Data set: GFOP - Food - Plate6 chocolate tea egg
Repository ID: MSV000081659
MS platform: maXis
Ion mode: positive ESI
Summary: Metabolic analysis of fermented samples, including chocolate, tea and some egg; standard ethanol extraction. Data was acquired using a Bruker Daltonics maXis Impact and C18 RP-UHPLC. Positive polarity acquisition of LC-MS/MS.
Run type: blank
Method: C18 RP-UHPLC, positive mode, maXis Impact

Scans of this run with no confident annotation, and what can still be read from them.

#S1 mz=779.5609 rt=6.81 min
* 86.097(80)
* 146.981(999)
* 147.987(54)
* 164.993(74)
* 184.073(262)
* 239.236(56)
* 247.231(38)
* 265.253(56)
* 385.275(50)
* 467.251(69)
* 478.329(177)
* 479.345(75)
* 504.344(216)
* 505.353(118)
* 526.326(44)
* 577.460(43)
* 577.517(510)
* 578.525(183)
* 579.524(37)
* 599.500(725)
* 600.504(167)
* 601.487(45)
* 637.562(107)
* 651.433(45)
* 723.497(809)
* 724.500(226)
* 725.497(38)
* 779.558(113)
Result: Mass differences fit C4H8 to 723.497. Fragments with one fitting formula: 86.097 C5H12N+. No formula scored well. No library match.

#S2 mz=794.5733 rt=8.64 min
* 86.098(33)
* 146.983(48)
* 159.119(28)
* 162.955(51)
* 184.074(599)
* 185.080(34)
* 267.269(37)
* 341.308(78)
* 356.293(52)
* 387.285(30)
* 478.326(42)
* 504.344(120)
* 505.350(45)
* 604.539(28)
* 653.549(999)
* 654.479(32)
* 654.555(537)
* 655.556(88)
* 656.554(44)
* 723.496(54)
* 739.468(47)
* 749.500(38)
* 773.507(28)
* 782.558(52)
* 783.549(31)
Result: The ion is C45H81NO8P+.

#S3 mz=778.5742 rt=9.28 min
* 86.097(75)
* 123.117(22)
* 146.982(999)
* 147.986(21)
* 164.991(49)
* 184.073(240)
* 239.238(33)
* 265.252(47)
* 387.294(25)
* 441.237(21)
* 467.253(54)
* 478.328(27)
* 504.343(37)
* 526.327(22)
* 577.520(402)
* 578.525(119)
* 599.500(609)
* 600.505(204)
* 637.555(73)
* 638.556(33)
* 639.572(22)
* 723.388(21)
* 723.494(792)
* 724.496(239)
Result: Tentative composition C45H81NO7P+. This spectrum alone may not be enough to confirm it. Much of the strong signal is not assigned to this ion.

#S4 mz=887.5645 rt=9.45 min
* 91.055(26)
* 105.075(24)
* 119.086(33)
* 184.072(187)
* 203.181(70)
* 267.267(46)
* 341.306(395) <C21H41O3+>
* 342.308(69)
* 343.312(27)
* 395.316(24)
* 627.443(38)
* 627.534(999) <C41H71O4+>
* 628.538(426)
* 629.545(57)
Result: Tentatively the lipid PI 38:4 (C47H83O13P, [M+H]+). This spectrum alone may not be enough to confirm it.

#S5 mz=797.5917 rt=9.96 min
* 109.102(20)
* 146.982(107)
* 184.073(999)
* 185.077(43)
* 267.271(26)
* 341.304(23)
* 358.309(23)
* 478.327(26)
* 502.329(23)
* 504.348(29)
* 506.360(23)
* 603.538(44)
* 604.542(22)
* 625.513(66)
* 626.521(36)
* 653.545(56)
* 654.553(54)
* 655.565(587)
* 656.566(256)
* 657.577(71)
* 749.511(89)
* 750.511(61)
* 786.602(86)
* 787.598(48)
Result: Tentative composition C45H83NO8P+. What was isolated is the M+1 isotope of that ion.

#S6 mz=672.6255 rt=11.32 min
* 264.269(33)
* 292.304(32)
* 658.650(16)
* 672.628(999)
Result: Tentative composition C44H82NO3+. A better scan would help confirm this.

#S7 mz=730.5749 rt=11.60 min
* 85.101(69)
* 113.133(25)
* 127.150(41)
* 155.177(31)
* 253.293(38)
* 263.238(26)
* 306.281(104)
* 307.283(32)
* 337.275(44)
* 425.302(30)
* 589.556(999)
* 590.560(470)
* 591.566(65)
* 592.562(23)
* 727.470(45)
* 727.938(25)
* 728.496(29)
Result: Mass differences fit C2H8NO4P to 589.556. Fragments with one fitting formula: 85.101 C6H13+. No formula scored well. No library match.

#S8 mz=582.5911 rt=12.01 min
* 281.296(169) <C18H37N2+>
* 282.279(999) <C18H36NO+>
* 283.280(144)
* 284.285(40)
* 299.305(538) <C18H39N2O+>
* 300.288(43)
* 300.311(71)
* 537.533(213) <C34H69N2O2+>
* 538.542(104)
Result: Likely N-[2-(hexadecanoylamino)ethyl]octadecanamide, CCCCCCCCCCCCCCCCCC(=O)NCCNC(=O)CCCCCCCCCCCCCCC or a close isomer (C36H72N2O2, [M+NH4]+).
Structure candidates for C36H72N2O2 [M+NH4]+, most likely first: N-[2-(hexadecanoylamino)ethyl]octadecanamide, CCCCCCCCCCCCCCCCCC(=O)NCCNC(=O)CCCCCCCCCCCCCCC 71%; other 29%

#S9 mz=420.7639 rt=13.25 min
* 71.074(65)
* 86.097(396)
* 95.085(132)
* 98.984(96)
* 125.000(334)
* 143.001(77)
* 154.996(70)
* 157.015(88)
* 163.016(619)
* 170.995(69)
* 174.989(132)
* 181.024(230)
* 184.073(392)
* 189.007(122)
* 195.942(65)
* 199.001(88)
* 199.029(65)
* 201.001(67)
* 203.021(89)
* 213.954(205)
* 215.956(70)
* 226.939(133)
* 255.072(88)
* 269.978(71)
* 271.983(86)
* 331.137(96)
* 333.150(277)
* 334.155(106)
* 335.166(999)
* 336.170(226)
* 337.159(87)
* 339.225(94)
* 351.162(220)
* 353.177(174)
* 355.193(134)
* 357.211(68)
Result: Fragments with one fitting formula: 95.085 C7H11+, 86.097 C5H12N+. No formula scored well. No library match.
